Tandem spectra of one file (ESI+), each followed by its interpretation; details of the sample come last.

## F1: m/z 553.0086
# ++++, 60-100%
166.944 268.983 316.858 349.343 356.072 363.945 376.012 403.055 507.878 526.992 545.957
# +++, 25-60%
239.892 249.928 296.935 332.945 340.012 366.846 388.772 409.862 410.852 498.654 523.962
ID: Likely inorganic or metal-containing ion. (p = 0.65). It comes off at 12.5 min.

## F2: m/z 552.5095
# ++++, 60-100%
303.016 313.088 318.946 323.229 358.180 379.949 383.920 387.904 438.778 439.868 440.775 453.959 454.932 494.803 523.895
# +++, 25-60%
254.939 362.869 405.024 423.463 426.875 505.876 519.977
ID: Likely inorganic or metal-containing ion. (p = 0.65). It comes off at 12.5 min.

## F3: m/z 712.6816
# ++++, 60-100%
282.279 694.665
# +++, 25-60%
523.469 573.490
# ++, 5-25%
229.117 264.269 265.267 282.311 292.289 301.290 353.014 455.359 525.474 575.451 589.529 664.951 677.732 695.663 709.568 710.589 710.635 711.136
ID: C44H90NO5+; most likely C44H89NO5 as [M+H]+. No structure assigned. Some main peaks are unassigned, so the spectrum may be mixed. It comes off at 11.6 min.

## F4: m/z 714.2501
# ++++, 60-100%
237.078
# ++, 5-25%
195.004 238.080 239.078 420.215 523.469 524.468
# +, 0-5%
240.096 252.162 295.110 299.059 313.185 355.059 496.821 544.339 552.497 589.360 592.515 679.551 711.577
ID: Candidate ion formulas, none certain: C34H40N3O14+, score 0.10. It comes off at 12.0 min.

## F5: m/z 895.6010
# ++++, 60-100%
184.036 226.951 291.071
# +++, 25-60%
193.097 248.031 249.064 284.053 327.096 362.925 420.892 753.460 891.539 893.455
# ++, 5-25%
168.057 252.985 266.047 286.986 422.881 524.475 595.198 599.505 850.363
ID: Best ion formula, uncertain: C45H88N2O13P+. This ion alone may not settle the call. It comes off at 12.1 min.

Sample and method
Instrument: maXis
Method: C18 reversed phase, ESI, maXis Q-TOF
Run type: blank
Project: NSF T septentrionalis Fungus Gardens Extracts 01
